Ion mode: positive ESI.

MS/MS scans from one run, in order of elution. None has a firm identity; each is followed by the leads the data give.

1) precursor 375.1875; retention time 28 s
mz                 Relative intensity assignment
129.102            1000               C6H13N2O+
86.097             996                C5H12N+
72.081             777                C4H10N+
84.081             751                C5H10N+
70.066             713                C4H8N+
147.077            588                C5H11N2O3+
130.050            435                C5H8NO3+
84.045             378                C4H6NO+
201.087            321                C8H13N2O4+
102.055            279                C4H8NO2+
201.124            236                C9H17N2O3+
110.071            215                C5H8N3+
120.081            209                C8H10N+
213.124            195                C10H17N2O3+
Ion C15H27N4O7+, likely [M+H]+ of C15H26N4O7; structure open.

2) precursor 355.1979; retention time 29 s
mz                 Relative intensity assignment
169.097            1000               C8H13N2O2+
141.102            747                C7H13N2O+
70.065             690                C4H8N+
116.071            467                C5H10NO2+
240.135            403                C11H18N3O3+
187.108            290                C8H15N2O3+
355.199            154                precursor
284.160            106                C13H22N3O4+ loss of C3H5NO
84.081             91                 C5H10N+
110.071            66                 C5H8N3+
120.081            65                 C8H10N+
86.096             53                 C5H12N+
129.102            48                 C6H13N2O+
170.102            47
[M+H]+ of C16H26N4O5; probably CC(N)C(=O)N1CCCC1C(=O)NC(C)C(=O)N1CCCC1C(=O)O or a near isomer.
Chance of each structure for C16H26N4O5 [M+H]+: CC(N)C(=O)N1CCCC1C(=O)NC(C)C(=O)N1CCCC1C(=O)O, p=0.77 | other, p=0.23

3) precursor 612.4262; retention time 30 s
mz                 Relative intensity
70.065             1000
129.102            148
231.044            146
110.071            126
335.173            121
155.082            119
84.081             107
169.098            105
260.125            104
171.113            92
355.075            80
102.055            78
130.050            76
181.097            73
Small ions: 171.113 C8H15N2O2+, 169.098 C8H13N2O2+, 155.082 C7H11N2O2+, 130.050 C5H8NO3+, 129.102 C6H13N2O+, 110.071 C5H8N3+, 102.055 C4H8NO2+, 84.081 C5H10N+, 70.065 C4H8N+. Commonly read as 70.065 (proline immonium), though other structures fit. No confident formula. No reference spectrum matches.

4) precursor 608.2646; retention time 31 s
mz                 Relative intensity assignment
493.238            1000               C20H34N6NaO7+
404.227            576
333.190            537
476.211            444
608.263            368                precursor
70.065             357                C4H8N+
379.195            355
138.055            303                C7H8NO2+
361.185            240
187.108            219                C8H15N2O3+
204.087            181
84.081             134                C5H10N+
494.240            131
186.076            121                C8H12NO4+
Ion C24H39N7NaO10+, likely [M+Na]+ of C24H39N7O10; structure open.

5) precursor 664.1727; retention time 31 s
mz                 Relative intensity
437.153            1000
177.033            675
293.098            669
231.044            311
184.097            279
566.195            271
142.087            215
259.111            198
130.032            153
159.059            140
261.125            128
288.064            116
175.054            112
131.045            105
Neutral losses: H3PO4 to 566.195. Small ions: 142.087 C7H12NO2+. No confident formula. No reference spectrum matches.

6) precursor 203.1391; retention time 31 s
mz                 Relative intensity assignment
72.081             1000               C4H10N+
86.097             804                C5H12N+
132.102            686                C6H14NO2+ loss of C3H5NO
85.029             542                C4H5O2+
157.134            252                C8H17N2O+ loss of CH2O2
129.139            96                 C7H17N2+ loss of C2H2O3
60.081             86                 C3H10N+
104.071            85                 C4H10NO2+ loss of C5H9NO
145.050            72
112.112            72                 C7H14N+ loss of C2H5NO3
203.139            68                 precursor
55.055             51                 C4H7+
184.097            48
116.034            48                 C4H6NO3+ loss of C5H13N
Tentatively Ala-Leu, CC(C)CC(NC(=O)C(C)N)C(=O)O or a related isomer (C9H18N2O3, [M+H]+).
Chance of each structure for C9H18N2O3 [M+H]+: Ala-Leu, CC(C)CC(NC(=O)C(C)N)C(=O)O, p=0.61 | Ala-Ile, CCC(C)C(NC(=O)C(C)N)C(=O)O, p=0.05 | other, p=0.34

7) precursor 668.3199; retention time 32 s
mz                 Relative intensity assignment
110.071            1000               C5H8N3+
358.208            197                C15H28N5O5+
70.065             176                C4H8N+
261.157            141
129.102            116                C6H13N2O+
311.118            95
204.135            89                 C8H18N3O3+
212.102            76                 C9H14N3O3+
147.113            71                 C6H15N2O2+
668.317            67                 precursor
84.081             58                 C5H10N+
235.119            55                 C11H15N4O2+
Ion C28H46N9O8S+, likely [M+H]+ of C28H45N9O8S; structure open.
Chance of each structure for C28H45N9O8S [M+H]+: CSCCC(NC(C)=O)C(=O)NC(Cc1cnc[nH]1)C(=O)N1CCCC1C(=O)NCC(=O)NCC(=O)NC(CCCCN)C(=O)O (in silico), p=0.18 | other, p=0.82

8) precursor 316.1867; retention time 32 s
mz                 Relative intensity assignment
70.065             1000               C4H8N+
215.139            488                C10H19N2O3+
86.097             382                C5H12N+
203.103            299                C8H15N2O4+
84.081             214                C5H10N+
72.081             211                C4H10N+
129.102            181                C6H13N2O+
116.071            169                C5H10NO2+
171.113            163                C8H15N2O2+
316.186            144                precursor
199.108            133                C9H15N2O3+
154.098            131                C7H12N3O+
84.044             123                C4H6NO+
74.060             108                C3H8NO+
Tentatively Ile-Pro-Ser, CCC(C)C(N)C(=O)N1CCCC1C(=O)NC(CO)C(=O)O or a related isomer (C14H25N3O5, [M+H]+).

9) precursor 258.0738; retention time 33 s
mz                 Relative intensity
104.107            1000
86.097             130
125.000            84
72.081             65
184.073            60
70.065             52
Tentative composition C12H13NNaO4+. Another ion of the same compound would help confirm this. Some main peaks are unassigned, so the spectrum may be mixed.

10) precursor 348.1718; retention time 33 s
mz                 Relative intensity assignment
86.097             1000               C5H12N+
348.170            805                precursor
175.119            733                C6H15N4O2+
70.065             571                C4H8N+
158.092            380                C6H12N3O2+
146.064            278                C6H12NOS+
104.053            272                C4H10NS+
116.071            222                C5H10NO2+
72.081             207                C4H10N+
84.081             142                C5H10N+
98.060             132                C5H8NO+
174.058            121                C7H12NO2S+
60.056             118
112.087            110                C5H10N3+
Tentative composition C13H26N5O4S+.

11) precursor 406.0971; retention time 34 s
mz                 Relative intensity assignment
274.055            1000               C9H9N5NaO4+
70.065             254                C4H8N+
158.044            205                C5H5N5Na+
86.097             161                C5H12N+
406.097            158                precursor
256.044            107
74.060             74                 C3H8NO+
72.081             66                 C4H10N+
97.028             64                 C5H5O2+
129.102            60                 C6H13N2O+
84.081             58                 C5H10N+
110.072            43                 C5H8N3+
84.045             42                 C4H6NO+
275.057            41
[M+Na]+ of C14H17N5O8, probably S-N6-succinyladenosine, O=C(O)CC(Nc1ncnc2c1ncn2C1OC(CO)C(O)C1O)C(=O)O.
Chance of each structure for C14H17N5O8 [M+Na]+: S-N6-succinyladenosine, O=C(O)CC(Nc1ncnc2c1ncn2C1OC(CO)C(O)C1O)C(=O)O, p=0.80 | other, p=0.20

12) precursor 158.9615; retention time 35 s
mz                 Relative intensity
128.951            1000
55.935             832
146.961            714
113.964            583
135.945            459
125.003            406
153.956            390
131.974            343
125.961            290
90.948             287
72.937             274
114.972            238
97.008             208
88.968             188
Reads as inorganic or metal-containing ion.

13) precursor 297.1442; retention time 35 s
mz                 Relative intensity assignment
297.144            1000               precursor
192.102            423                C11H14NO2+
234.112            214                C13H16NO3+ loss of CH5NO2
280.117            197                C14H18NO5+ loss of NH3
70.065             159                C4H8N+
84.081             154                C5H10N+
262.108            152                C14H16NO4+ loss of H2O + NH3
120.081            138                C8H10N+
86.097             124                C5H12N+
255.134            109                C12H19N2O4+ loss of C2H2O
136.076            87                 C8H10NO+
136.062            80
126.055            80                 C6H8NO2+
210.113            76                 C11H16NO3+ loss of C3H5NO2
Ion C14H21N2O5+, likely [M+H]+ of C14H20N2O5; structure open. This scan alone may not settle the call.
Chance of each structure for C14H20N2O5 [M+H]+: CC(=O)NC(CCCCn1cc(O)c(=O)cc1C)C(=O)O (in silico), p=0.06 | CC(=O)NC(CCCCn1ccc(=O)c(O)c1C)C(=O)O (in silico), p=0.04 | CC(=O)NC(CCCCNCC(=O)c1ccco1)C(=O)O (in silico), p=0.03 | other, p=0.87

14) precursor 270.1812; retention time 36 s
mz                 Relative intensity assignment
270.181            1000               precursor
137.046            483
70.066             396                C4H8N+
72.081             257                C4H10N+
127.087            135                C6H11N2O+
183.149            132                C10H19N2O+ loss of C3H5NO2
86.097             120                C5H12N+
228.171            99                 C11H22N3O2+ loss of C2H2O
110.071            88                 C5H8N3+
138.050            87
84.081             69                 C5H10N+
175.119            68
226.192            64                 C12H24N3O+ loss of CO2
129.102            54                 C6H13N2O+
Tentative composition C13H24N3O3+.

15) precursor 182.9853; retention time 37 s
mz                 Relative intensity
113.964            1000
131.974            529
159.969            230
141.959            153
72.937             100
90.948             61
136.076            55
Reads as inorganic or metal-containing ion.

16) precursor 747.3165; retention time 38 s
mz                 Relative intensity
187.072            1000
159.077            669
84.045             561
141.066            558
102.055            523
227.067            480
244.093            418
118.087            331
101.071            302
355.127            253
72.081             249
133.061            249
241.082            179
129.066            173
Small ions: 159.077 C6H11N2O3+, 141.066 C6H9N2O2+, 129.066 C5H9N2O2+, 118.087 C5H12NO2+, 102.055 C4H8NO2+, 101.071 C4H9N2O+, 84.045 C4H6NO+, 72.081 C4H10N+. Commonly read as 84.045 (glutamate or glutamine fragment), though other structures fit. No confident formula. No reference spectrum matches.

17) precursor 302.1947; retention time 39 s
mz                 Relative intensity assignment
102.091            1000               C5H12NO+
302.196            506                precursor
70.065             311                C4H8N+
72.081             287                C4H10N+
86.097             269                C5H12N+
123.117            246                C9H15+
84.081             200                C5H10N+
243.113            198
129.102            167
243.170            82
84.045             79                 C4H6NO+
Tentative composition C15H28NO5+.

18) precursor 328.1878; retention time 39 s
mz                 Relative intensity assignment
328.187            1000               precursor
70.065             288                C4H8N+
84.081             195                C5H10N+
86.096             154                C5H12N+
223.145            130                C12H19N2O2+
130.086            97                 C6H12NO2+
241.154            82                 C12H21N2O3+ loss of C3H5NO2
110.071            76                 C5H8N3+
72.081             75                 C4H10N+
129.102            74                 C6H13N2O+
84.045             36                 C4H6NO+
136.076            35                 C8H10NO+
286.175            32                 C13H24N3O4+ loss of C2H2O
221.128            32                 C12H17N2O2+
Tentative composition C15H26N3O5+. Another ion of the same compound would help confirm this.

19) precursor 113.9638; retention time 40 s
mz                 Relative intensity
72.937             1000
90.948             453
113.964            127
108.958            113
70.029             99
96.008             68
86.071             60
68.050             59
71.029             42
Probably not a sample metabolite as such: iron adduct ion, FeC2H4NO+.

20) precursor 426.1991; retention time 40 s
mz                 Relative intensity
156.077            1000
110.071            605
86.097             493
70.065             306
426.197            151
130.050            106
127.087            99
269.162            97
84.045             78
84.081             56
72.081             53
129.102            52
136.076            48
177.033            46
Small ions: 156.077 C6H10N3O2+, 130.050 C5H8NO3+, 129.102 C6H13N2O+, 127.087 C6H11N2O+, 110.071 C5H8N3+, 86.097 C5H12N+, 84.081 C5H10N+, 84.045 C4H6NO+, 72.081 C4H10N+, 70.065 C4H8N+. Commonly read as 110.071 (histidine immonium), 86.097 (leucine or isoleucine immonium), 70.065 (proline immonium), though other structures fit. Formula candidates: C18H28N5O7+ 0.43. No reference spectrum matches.

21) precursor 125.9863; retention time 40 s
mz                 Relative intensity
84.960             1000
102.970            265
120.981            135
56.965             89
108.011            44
Probably not a sample metabolite as such: calcium adduct ion, CaC3H4NO2+.

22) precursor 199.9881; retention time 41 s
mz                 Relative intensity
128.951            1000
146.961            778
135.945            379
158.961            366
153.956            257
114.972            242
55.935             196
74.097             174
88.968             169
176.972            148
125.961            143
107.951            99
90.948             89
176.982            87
Reads as inorganic or metal-containing ion.

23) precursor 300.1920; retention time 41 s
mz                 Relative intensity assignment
187.108            1000               C8H15N2O3+
70.065             717                C4H8N+
86.097             277                C5H12N+
116.071            132                C5H10NO2+
300.191            99                 precursor
211.145            96                 C11H19N2O2+ loss of C3H7NO2
183.149            95                 C10H19N2O+
84.081             78                 C5H10N+
72.081             65                 C4H10N+
143.118            57                 C7H15N2O+
129.103            51                 C6H13N2O+
89.060             45
Ion C14H26N3O4+, likely [M+H]+ of C14H25N3O4; structure open.
Chance of each structure for C14H25N3O4 [M+H]+: Ile-Pro-Ala, CCC(C)C(N)C(=O)N1CCCC1C(=O)NC(C)C(=O)O, p=0.16 | Leu-Pro-Ala, CC(C)CC(N)C(=O)N1CCCC1C(=O)NC(C)C(=O)O, p=0.11 | other, p=0.73

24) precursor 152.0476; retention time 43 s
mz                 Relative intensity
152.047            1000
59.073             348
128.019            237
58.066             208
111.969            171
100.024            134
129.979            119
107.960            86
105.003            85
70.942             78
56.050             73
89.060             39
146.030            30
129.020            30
Small ions: 89.060 C4H9O2+, 58.066 C3H8N+, 56.050 C3H6N+. No confident formula. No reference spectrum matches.

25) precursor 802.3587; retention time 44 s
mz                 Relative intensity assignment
86.097             1000               C5H12N+
70.065             313                C4H8N+
185.092            232                C8H13N2O3+
213.087            227                C9H13N2O4+
183.149            131                C10H19N2O+
196.061            123                C9H10NO4+
326.172            96
84.045             92                 C4H6NO+
101.071            87                 C4H9N2O+
308.160            70                 C15H22N3O4+
226.082            65                 C9H12N3O4+
74.060             64                 C3H8NO+
454.231            64
171.077            58                 C7H11N2O3+
Ion C32H52N9O15+, likely [M+H]+ of C32H51N9O15; structure open.
Chance of each structure for C32H51N9O15 [M+H]+: CCC(C)C(NC(=O)C1CCCN1C(=O)C(N)CC(=O)O)C(=O)NC(CCC(N)=O)C(=O)NC(CC(N)=O)C(=O)NC(C(=O)NC(CC(=O)O)C(=O)O)C(C)O (in silico), p=0.17 | other, p=0.83

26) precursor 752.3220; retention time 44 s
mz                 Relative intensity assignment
120.081            1000               C8H10N+
205.097            650                C11H13N2O2+
101.071            497                C4H9N2O+
186.088            424                C7H12N3O3+
279.145            295
84.045             249                C4H6NO+
243.109            225                C9H15N4O4+
115.050            220                C4H7N2O2+
169.061            186                C7H9N2O3+
132.077            177                C4H10N3O2+
177.103            166                C10H13N2O+
241.082            162                C10H13N2O5+
390.179            158
129.066            96                 C5H9N2O2+
Tentative composition C31H46N9O13+.

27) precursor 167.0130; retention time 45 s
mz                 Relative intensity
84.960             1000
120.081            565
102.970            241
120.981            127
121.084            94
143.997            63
Probably not a sample metabolite as such: calcium adduct ion, CaC5H7N2O2+.

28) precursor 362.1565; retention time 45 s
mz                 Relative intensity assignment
86.097             1000               C5H12N+
185.057            490                C7H9N2O4+
88.039             393                C3H6NO2+
70.065             377                C4H8N+
231.062            333                C8H11N2O6+
158.045            318                C6H8NO4+
132.102            266                C6H14NO2+
130.050            199                C5H8NO3+
84.081             170                C5H10N+
72.081             156                C4H10N+
110.071            149                C5H8N3+
203.067            146                C7H11N2O5+
74.061             144                C3H8NO+
159.077            78                 C6H11N2O3+
Ion C14H24N3O8+, likely [M+H]+ of C14H23N3O8; structure open.
Chance of each structure for C14H23N3O8 [M+H]+: Asp-Asp-Ile, CCC(C)C(NC(=O)C(CC(=O)O)NC(=O)C(N)CC(=O)O)C(=O)O, p=0.15 | Asp-Asp-Leu, CC(C)CC(NC(=O)C(CC(=O)O)NC(=O)C(N)CC(=O)O)C(=O)O, p=0.14 | other, p=0.71

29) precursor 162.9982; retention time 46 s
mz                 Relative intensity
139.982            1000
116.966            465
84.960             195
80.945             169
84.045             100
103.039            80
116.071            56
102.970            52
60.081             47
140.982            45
Reads as inorganic or metal-containing ion. This scan alone may not settle the call.
